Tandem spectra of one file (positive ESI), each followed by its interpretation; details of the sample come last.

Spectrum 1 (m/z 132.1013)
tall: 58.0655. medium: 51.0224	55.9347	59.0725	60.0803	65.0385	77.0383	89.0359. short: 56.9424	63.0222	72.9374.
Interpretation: Likely formula C6H13NO2 ([M+H]+, ion C6H14NO2+). RT 93 s.
Chance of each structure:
32% Alanine betaine, CC(C(=O)[O-])[N+](C)(C)C as [M+H]+
7% (2-methoxy-2-oxoethyl)-trimethylazanium, COC(=O)C[N+](C)(C)C as [M]+
4% Beta-alanine betaine, C[N+](C)(C)CCC(=O)[O-] as [M+H]+
4% (3-hydroxy-2-oxopropyl)-trimethylazanium, C[N+](C)(C)CC(=O)CO as [M]+
53% something else
Peak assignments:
51.0224: C4H3+ loss of C2H11NO2
58.0655: C3H8N+ loss of C3H6O2
60.0803: C3H10N+ loss of C3H4O2
63.0222: C5H3+ loss of CH11NO2
65.0385: C5H5+ loss of CH9NO2

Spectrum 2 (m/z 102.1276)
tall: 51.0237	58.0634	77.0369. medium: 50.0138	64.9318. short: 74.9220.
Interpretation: Ion formula C6H16N+; adduct and structure open. This scan alone may not settle the call. Some main peaks are unassigned, so the spectrum may be mixed. RT 93 s.

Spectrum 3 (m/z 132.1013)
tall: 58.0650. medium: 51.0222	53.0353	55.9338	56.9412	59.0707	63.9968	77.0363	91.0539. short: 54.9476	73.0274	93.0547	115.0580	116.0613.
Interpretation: Ion formula C6H14NO2+; adduct and structure open. This scan alone may not settle the call. RT 94 s.
Chance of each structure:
30% Alanine betaine, CC(C(=O)[O-])[N+](C)(C)C as [M+H]+
6% (2-methoxy-2-oxoethyl)-trimethylazanium, COC(=O)C[N+](C)(C)C as [M]+
4% Beta-alanine betaine, C[N+](C)(C)CCC(=O)[O-] as [M+H]+
3% (3-hydroxy-2-oxopropyl)-trimethylazanium, C[N+](C)(C)CC(=O)CO as [M]+
57% something else
Peak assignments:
51.0222: C4H3+ loss of C2H11NO2
58.0650: C3H8N+ loss of C3H6O2

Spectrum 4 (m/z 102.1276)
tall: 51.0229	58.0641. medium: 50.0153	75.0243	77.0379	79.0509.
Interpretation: Likely formula C6H15N ([M+H]+, ion C6H16N+). RT 94 s.

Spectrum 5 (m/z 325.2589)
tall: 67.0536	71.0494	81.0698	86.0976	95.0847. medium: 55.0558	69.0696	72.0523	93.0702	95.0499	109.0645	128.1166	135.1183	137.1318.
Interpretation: Fragments with one fitting formula: 128.1166 C6H14N3+, 93.0702 C7H9+, 86.0976 C5H12N+, 81.0698 C6H9+, 69.0696 C5H9+. Commonly read as 86.0976 (leucine or isoleucine immonium), though other structures fit. Formula candidates: C17H33N4O2+, score 0.09. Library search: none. RT 95 s.

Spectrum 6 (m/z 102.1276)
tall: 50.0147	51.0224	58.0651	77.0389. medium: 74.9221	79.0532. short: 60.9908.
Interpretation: Likely formula C6H15N ([M+H]+, ion C6H16N+). RT 95 s.

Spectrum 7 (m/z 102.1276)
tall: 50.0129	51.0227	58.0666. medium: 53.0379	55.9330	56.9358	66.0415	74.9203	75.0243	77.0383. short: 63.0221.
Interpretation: Ion formula C6H16N+; adduct and structure open. This scan alone may not settle the call. RT 96 s.

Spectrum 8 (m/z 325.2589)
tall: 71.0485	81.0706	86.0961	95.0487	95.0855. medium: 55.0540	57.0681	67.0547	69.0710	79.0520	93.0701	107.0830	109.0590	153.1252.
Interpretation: Fragments with one fitting formula: 95.0855 C7H11+, 93.0701 C7H9+, 86.0961 C5H12N+, 81.0706 C6H9+, 69.0710 C5H9+, 67.0547 C5H7+, 55.0540 C4H7+. Commonly read as 86.0961 (leucine or isoleucine immonium), though other structures fit. No formula scored well. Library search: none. RT 96 s.

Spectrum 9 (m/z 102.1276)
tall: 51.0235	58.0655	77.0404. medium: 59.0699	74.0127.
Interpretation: Likely formula C6H15N ([M+H]+, ion C6H16N+). RT 99 s.

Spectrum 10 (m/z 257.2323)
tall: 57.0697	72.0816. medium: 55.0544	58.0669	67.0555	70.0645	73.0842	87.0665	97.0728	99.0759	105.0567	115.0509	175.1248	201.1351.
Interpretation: Fragments with one fitting formula: 72.0816 C4H10N+, 70.0645 C4H8N+, 57.0697 C4H9+, 55.0544 C4H7+. Formula candidates: C13H29N4O+, score 0.20. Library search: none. RT 100 s.

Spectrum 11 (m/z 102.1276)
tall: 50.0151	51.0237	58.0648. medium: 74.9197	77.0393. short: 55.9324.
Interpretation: Likely formula C6H15N ([M+H]+, ion C6H16N+). RT 103 s.

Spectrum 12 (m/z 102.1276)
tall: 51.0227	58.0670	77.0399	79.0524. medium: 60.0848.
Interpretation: Ion formula C6H16N+; adduct and structure open. Some main peaks are unassigned, so the spectrum may be mixed. RT 104 s.

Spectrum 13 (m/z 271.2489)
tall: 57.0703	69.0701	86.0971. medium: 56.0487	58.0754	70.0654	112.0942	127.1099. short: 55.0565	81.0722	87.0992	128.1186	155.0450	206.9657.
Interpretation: Fragments with one fitting formula: 86.0971 C5H12N+, 70.0654 C4H8N+, 69.0701 C5H9+, 57.0703 C4H9+, 56.0487 C3H6N+. Commonly read as 86.0971 (leucine or isoleucine immonium), though other structures fit. Formula candidates: C14H31N4O+, score 0.22. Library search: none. RT 106 s.

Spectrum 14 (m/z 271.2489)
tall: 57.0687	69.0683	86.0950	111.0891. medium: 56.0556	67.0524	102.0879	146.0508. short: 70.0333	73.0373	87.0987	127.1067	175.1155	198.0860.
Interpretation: Fragments with one fitting formula: 86.0950 C5H12N+, 57.0687 C4H9+. Commonly read as 86.0950 (leucine or isoleucine immonium), though other structures fit. No formula scored well. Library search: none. RT 107 s.

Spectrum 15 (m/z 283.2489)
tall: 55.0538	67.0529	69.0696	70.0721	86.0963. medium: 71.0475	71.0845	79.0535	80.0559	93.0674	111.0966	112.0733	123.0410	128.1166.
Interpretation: Fragments with one fitting formula: 128.1166 C6H14N3+, 86.0963 C5H12N+, 71.0845 C5H11+, 69.0696 C5H9+, 55.0538 C4H7+. Commonly read as 86.0963 (leucine or isoleucine immonium), though other structures fit. Formula candidates: C15H31N4O+, score 0.16. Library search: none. RT 108 s.

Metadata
Organism listed for the study: Marine sponges, algae and tunicates
Study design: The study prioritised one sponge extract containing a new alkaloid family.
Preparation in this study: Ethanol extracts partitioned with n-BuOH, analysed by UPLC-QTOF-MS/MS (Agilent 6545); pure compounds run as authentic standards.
Sample metadata: extract: n-BuOH partition of EtOH extract; material: marine sponge n-BuOH extract; method: UPLC-QTOF MS/MS, Agilent 6545
Data set: Marine Specimens Lab
Repository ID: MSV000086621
